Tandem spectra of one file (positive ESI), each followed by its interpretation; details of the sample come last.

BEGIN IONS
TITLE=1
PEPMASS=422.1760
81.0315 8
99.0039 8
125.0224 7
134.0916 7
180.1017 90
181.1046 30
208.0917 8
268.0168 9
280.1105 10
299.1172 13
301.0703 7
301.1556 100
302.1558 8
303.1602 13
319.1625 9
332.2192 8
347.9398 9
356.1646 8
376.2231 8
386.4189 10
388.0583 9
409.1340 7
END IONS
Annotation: Candidate ion formulas, none certain: C20H28N3O5S+ (score 0.13, explains 69%). tR 180 s.

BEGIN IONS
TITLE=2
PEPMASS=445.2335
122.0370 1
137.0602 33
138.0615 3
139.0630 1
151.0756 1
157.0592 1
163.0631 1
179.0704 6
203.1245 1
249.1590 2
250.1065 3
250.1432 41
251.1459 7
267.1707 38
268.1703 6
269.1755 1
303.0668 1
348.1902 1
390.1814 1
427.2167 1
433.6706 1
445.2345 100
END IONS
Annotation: Tentatively JBIR-94, COc1cc(CCC(=O)NCCCCNC(=O)CCc2ccc(O)c(OC)c2)ccc1O (C24H32N2O6, [M+H]+). Class: Phenols. Estimated probability 0.66. tR 186 s.
Fragment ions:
m/z 137.0602 C8H9O2+
m/z 179.0704 C10H11O3+
m/z 249.1590 C14H21N2O2+
m/z 250.1065 C13H16NO4+
m/z 250.1432 C14H20NO3+
m/z 267.1707 C14H23N2O3+
m/z 268.1703 C18H22NO+
m/z 445.2345 C24H33N2O6+ (precursor)
Ranked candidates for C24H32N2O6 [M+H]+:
JBIR-94, COc1cc(CCC(=O)NCCCCNC(=O)CCc2ccc(O)c(OC)c2)ccc1O 66%
other 34%

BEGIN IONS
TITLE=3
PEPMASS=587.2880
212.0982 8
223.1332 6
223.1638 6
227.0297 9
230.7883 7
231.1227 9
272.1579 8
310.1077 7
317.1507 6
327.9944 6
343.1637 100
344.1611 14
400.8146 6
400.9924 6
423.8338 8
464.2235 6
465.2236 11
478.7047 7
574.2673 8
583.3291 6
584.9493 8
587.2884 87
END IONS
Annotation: Best ion formula, uncertain: C33H39N4O6+. Estimated probability 0.79. tR 211 s.
Fragment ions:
m/z 223.1332 C13H19O3+
m/z 227.0297 C8H7N2O6+
m/z 310.1077 C18H16NO4+
m/z 317.1507 C17H21N2O4+
m/z 344.1611 C18H22N3O4+
m/z 464.2235 C31H30NO3+
m/z 587.2884 C33H39N4O6+ (precursor)
Ranked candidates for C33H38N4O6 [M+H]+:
C=CC1=C(C)C(Cc2[nH]c(C=c3[nH]c(=CC4=NC(=O)C(C)C4=CC)c(C)c3CCC(=O)O)c(CCC(=O)O)c2C)NC1=O 7%
COc1cc(C(C(=O)NC(C)(C)C)N(CC(=O)NCc2ccccc2)C(=O)c2cc3ccccc3[nH]2)cc(OC)c1OC 5%
other 88%

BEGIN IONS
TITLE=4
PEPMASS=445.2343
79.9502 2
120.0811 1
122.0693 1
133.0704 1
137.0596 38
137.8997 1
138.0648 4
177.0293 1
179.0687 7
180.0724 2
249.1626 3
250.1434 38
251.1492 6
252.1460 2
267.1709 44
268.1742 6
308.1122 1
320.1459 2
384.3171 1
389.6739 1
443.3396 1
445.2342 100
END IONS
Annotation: Tentatively JBIR-94, COc1cc(CCC(=O)NCCCCNC(=O)CCc2ccc(O)c(OC)c2)ccc1O (C24H32N2O6, [M+H]+). Class: Phenols. Estimated probability 0.65. tR 187 s.
Fragment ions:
m/z 137.0596 C8H9O2+
m/z 249.1626 C19H21+
m/z 250.1434 C14H20NO3+
m/z 267.1709 C14H23N2O3+
m/z 445.2342 C24H33N2O6+ (precursor)
Ranked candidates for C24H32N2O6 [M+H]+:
JBIR-94, COc1cc(CCC(=O)NCCCCNC(=O)CCc2ccc(O)c(OC)c2)ccc1O 65%
other 35%

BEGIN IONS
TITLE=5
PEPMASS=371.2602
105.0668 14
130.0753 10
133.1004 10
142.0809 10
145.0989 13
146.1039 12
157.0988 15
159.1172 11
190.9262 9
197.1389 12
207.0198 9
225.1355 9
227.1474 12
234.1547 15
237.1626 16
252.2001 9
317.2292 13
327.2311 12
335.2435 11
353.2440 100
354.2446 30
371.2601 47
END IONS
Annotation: Composition C24H35O3+; not identified further. tR 216 s.

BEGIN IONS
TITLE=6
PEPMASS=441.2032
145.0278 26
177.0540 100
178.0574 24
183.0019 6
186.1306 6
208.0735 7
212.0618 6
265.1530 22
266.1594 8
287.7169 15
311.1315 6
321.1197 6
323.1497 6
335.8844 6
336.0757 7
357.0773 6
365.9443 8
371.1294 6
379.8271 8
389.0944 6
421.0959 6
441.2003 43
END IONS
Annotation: Likely Diferuloyl putrescine, COc1cc(C=CC(=O)NCCCCNC(=O)C=Cc2ccc(O)c(OC)c2)ccc1O or a close isomer (C24H28N2O6, [M+H]+). Estimated probability 0.74. tR 208 s.
Fragment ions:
m/z 145.0278 C9H5O2+
m/z 177.0540 C10H9O3+
m/z 323.1497 C17H23O6+
m/z 441.2003 C24H29N2O6+ (precursor)
Ranked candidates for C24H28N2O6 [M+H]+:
Diferuloyl putrescine, COc1cc(C=CC(=O)NCCCCNC(=O)C=Cc2ccc(O)c(OC)c2)ccc1O 45%
COc1ccc(C=CC(=O)NCCCCNC(=O)C=Cc2ccc(OC)c(O)c2)cc1O 13%
COc1cc(C=CC(=O)NCCCCNC(=O)C=Cc2cccc(O)c2OC)ccc1O 3%
other 39%

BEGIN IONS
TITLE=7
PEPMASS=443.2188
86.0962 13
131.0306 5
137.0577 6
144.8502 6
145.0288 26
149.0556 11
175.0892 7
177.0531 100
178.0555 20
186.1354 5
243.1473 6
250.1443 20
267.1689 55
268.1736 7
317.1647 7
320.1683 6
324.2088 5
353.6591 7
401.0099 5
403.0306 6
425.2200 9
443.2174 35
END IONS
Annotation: Best ion formula, uncertain: C24H31N2O6+. tR 191 s.

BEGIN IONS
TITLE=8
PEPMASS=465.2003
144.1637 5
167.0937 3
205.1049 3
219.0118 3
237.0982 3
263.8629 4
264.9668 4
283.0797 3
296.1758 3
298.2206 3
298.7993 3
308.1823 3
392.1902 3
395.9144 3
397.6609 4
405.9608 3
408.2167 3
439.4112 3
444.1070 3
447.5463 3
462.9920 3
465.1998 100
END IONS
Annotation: Best ion formula, uncertain: C24H30N2NaO6+. Another ion of the same compound would help confirm this. tR 191 s.

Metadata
Sample origin: Homo sapiens
Mass spectrometer: impact
Preparation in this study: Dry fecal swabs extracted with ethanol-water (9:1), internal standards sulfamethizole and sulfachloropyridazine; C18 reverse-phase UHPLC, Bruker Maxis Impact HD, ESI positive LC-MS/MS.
This injection: extract: ethanol-water (9:1); material: feces; clinical group: healthy; method: C18 reverse phase, ESI positive, Maxis Impact HD; time: day 0
Data set: Malawi Legume Study
